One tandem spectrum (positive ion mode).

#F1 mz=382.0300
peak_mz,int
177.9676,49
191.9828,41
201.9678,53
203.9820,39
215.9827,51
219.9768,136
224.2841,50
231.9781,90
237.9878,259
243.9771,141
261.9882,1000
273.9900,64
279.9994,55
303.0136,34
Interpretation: Likely inorganic or metal-containing ion. RT = 0.3 min

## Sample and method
Listed for the study as a whole: Botrytis cinerea, Bacillus subtilis
Mass spectrometer: Q Exactive HF
Preparation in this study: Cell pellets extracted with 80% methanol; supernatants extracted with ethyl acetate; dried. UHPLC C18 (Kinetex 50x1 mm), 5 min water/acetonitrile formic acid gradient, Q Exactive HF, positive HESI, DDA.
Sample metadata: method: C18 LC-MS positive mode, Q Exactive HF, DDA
Study: Botrytis-Bacillus - Interaction
